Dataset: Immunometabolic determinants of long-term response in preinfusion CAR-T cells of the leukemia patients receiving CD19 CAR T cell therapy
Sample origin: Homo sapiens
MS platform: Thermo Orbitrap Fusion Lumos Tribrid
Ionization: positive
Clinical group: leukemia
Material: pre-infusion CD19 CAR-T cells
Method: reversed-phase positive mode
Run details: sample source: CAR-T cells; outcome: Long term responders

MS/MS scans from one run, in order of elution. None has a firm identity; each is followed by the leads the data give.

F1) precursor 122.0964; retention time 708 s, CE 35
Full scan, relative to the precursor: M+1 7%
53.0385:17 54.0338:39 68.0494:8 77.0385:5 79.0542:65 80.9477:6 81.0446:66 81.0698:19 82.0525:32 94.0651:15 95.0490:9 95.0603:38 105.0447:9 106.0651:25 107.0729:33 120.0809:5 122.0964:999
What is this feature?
Likely formula C8H11N ([M+H]+, ion C8H12N+). Class: Pyridines and derivatives. Confidence 1.00.
Peaks:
m/z 122.0964 C8H12N+ (precursor)
m/z 107.0729 C7H9N+•
m/z 106.0651 C7H8N+ (loss of CH4)
m/z 94.0651 C6H8N+ (loss of C2H4)
m/z 81.0698 C6H9+ (loss of C2H3N)
m/z 79.0542 C6H7+ (loss of C2H5N)
m/z 77.0385 C6H5+ (loss of C2H7N)
m/z 68.0494 C4H6N+ (loss of C4H6)
m/z 54.0338 C3H4N+ (loss of C5H8)
m/z 53.0385 C4H5+ (loss of C4H7N)
Structure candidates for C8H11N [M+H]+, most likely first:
2,4,6-Trimethylpyridine, Cc1cc(C)nc(C)c1, p=46%
2,3,6-trimethylpyridine, Cc1ccc(C)c(C)n1, p=6%
none of these, p=48%

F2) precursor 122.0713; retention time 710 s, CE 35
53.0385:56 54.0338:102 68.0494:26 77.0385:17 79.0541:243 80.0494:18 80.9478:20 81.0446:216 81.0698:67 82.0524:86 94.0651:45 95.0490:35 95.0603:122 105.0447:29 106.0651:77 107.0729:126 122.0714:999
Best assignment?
Ion formula C6H8N3+; adduct and structure open. Class: Azoles. Confidence 1.00. The spectrum may be mixed.
Peaks:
m/z 122.0714 C6H8N3+ (precursor)
m/z 105.0447 C6H5N2+ (loss of NH3)
m/z 95.0603 C5H7N2+ (loss of HCN)
m/z 81.0446 C4H5N2+ (loss of C2H3N)
m/z 80.0494 C5H6N+ (loss of CH2N2)
m/z 68.0494 C4H6N+ (loss of C2H2N2)
m/z 54.0338 C3H4N+ (loss of C3H4N2)
m/z 53.0385 C4H5+ (loss of C2H3N3)

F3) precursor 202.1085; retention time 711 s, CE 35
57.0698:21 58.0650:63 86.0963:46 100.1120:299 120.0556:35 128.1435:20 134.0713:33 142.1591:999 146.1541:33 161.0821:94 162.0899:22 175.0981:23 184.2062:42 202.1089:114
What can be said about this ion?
Ion formula C10H12N5+; adduct and structure open. Another ion of the same compound would help confirm this. Some main peaks are unassigned, so the spectrum may be mixed. The spectrum may be mixed.

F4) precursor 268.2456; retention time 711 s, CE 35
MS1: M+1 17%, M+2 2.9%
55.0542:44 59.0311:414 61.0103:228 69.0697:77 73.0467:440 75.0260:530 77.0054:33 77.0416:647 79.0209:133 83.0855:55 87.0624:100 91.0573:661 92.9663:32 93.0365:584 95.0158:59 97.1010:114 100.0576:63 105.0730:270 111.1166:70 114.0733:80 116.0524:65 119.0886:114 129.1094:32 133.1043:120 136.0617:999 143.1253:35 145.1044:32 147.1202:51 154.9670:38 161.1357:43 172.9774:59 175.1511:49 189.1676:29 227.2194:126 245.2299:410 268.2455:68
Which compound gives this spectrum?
No confident formula. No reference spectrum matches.

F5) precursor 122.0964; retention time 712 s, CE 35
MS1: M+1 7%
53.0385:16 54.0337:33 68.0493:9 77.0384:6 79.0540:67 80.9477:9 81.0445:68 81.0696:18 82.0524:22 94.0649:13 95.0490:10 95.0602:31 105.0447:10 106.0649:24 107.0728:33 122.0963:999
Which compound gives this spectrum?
Likely formula C8H11N ([M+H]+, ion C8H12N+). Class: Pyridines and derivatives. Confidence 1.00.
Peaks:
m/z 122.0963 C8H12N+ (precursor)
m/z 107.0728 C7H9N+•
m/z 106.0649 C7H8N+ (loss of CH4)
m/z 94.0649 C6H8N+ (loss of C2H4)
m/z 81.0696 C6H9+ (loss of C2H3N)
m/z 79.0540 C6H7+ (loss of C2H5N)
m/z 77.0384 C6H5+ (loss of C2H7N)
m/z 68.0493 C4H6N+ (loss of C4H6)
m/z 54.0337 C3H4N+ (loss of C5H8)
m/z 53.0385 C4H5+ (loss of C4H7N)
Structure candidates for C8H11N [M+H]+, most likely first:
2,4,6-Trimethylpyridine, Cc1cc(C)nc(C)c1, p=46%
2,3,6-trimethylpyridine, Cc1ccc(C)c(C)n1, p=6%
none of these, p=48%

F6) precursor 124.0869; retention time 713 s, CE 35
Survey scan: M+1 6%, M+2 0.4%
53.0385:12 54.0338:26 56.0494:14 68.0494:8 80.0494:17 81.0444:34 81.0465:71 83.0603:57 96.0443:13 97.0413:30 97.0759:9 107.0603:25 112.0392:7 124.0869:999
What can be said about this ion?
Ion formula C6H10N3+; adduct and structure open. Confidence 1.00.
Peaks:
m/z 124.0869 C6H10N3+ (precursor)
m/z 107.0603 C6H7N2+ (loss of NH3)
m/z 97.0759 C5H9N2+ (loss of HCN)
m/z 83.0603 C4H7N2+ (loss of C2H3N)
m/z 81.0444 C4H5N2+ (loss of C2H5N)
m/z 80.0494 C5H6N+ (loss of CH4N2)
m/z 68.0494 C4H6N+ (loss of C2H4N2)
m/z 56.0494 C3H6N+ (loss of C3H4N2)
m/z 54.0338 C3H4N+ (loss of C3H6N2)
m/z 53.0385 C4H5+ (loss of C2H5N3)

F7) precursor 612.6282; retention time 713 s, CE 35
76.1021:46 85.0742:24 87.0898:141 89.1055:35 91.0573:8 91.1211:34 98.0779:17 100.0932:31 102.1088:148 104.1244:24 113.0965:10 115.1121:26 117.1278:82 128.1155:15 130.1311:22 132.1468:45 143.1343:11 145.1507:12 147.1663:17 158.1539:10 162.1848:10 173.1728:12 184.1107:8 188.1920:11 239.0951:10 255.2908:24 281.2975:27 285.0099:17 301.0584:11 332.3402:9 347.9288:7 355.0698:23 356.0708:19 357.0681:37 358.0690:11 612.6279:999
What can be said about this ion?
Low-mass fragments fit 158.1539 C9H20NO+, 117.1278 C7H17O+, 115.1121 C7H15O+, 113.0965 C7H13O+. No confident formula. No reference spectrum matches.

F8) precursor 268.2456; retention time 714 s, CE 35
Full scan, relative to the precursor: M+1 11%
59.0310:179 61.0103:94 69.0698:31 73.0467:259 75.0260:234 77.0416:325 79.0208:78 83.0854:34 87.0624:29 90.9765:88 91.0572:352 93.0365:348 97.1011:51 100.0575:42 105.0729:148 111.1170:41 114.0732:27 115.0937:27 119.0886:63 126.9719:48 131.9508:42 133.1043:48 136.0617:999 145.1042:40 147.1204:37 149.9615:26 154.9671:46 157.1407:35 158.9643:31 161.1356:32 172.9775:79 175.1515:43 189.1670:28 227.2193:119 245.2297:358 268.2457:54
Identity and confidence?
No confident formula. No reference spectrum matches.

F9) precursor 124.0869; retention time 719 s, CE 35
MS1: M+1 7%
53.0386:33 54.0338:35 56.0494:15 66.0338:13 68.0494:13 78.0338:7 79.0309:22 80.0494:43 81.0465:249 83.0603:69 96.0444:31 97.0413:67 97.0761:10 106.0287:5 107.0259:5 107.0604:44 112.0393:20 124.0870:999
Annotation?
Likely formula C6H9N3 ([M+H]+, ion C6H10N3+).

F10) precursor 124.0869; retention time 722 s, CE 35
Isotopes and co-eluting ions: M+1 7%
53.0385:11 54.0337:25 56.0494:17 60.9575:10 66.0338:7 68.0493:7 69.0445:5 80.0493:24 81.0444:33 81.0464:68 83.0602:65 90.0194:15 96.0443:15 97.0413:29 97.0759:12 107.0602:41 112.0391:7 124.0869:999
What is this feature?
Ion formula C6H10N3+; adduct and structure open. Confidence 1.00.
Peaks:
m/z 124.0869 C6H10N3+ (precursor)
m/z 107.0602 C6H7N2+ (loss of NH3)
m/z 97.0759 C5H9N2+ (loss of HCN)
m/z 83.0602 C4H7N2+ (loss of C2H3N)
m/z 81.0444 C4H5N2+ (loss of C2H5N)
m/z 80.0493 C5H6N+ (loss of CH4N2)
m/z 69.0445 C3H5N2+ (loss of C3H5N)
m/z 68.0493 C4H6N+ (loss of C2H4N2)
m/z 66.0338 C4H4N+ (loss of C2H6N2)
m/z 56.0494 C3H6N+ (loss of C3H4N2)
m/z 54.0337 C3H4N+ (loss of C3H6N2)
m/z 53.0385 C4H5+ (loss of C2H5N3)

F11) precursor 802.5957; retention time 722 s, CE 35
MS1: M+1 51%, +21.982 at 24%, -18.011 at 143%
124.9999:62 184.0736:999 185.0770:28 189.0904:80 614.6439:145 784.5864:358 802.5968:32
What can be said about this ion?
Probably PC 36:2;O, C44H84NO9P, as [M+H]+. Confidence 0.90.
Peaks:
m/z 802.5968 C44H85NO9P+ (precursor)
m/z 784.5864 C44H83NO8P+ (loss of H2O)
m/z 189.0904 C12H13O2+
m/z 184.0736 C5H15NO4P+
m/z 124.9999 C2H6O4P+

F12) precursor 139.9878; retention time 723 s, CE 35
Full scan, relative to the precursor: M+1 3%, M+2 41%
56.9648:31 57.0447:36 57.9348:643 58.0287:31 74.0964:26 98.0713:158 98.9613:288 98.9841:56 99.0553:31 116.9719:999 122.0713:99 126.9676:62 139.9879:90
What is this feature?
Reads as inorganic or metal-containing ion. A better scan would help confirm this. Confidence 0.78.

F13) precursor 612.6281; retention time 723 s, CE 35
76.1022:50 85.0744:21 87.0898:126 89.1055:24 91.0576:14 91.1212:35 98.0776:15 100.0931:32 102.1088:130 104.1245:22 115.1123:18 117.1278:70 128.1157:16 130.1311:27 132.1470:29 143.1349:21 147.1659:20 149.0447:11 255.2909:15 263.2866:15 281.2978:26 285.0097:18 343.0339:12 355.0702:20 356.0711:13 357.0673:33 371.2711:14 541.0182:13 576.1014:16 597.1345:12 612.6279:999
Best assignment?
Low-mass fragments fit 149.0447 C5H9O5+, 117.1278 C7H17O+. No confident formula. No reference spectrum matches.

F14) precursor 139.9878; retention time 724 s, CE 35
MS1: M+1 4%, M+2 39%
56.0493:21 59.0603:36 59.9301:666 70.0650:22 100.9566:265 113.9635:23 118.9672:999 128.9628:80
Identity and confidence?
Reads as inorganic or metal-containing ion. Confidence 0.80.

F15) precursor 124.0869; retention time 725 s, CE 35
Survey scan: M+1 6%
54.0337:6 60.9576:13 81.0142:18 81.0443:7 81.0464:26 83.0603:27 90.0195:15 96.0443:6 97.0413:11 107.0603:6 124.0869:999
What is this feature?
Best ion formula, uncertain: C6H10N3+.

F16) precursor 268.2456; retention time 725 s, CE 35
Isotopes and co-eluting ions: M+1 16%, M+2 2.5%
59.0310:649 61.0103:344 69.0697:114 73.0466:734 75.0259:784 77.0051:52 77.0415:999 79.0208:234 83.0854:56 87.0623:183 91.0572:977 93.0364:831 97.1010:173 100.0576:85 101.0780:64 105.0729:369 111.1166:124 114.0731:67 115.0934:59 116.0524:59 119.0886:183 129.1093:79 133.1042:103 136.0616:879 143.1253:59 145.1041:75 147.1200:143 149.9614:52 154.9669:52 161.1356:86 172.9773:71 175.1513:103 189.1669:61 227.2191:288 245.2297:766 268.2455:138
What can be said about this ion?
No confident formula. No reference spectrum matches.
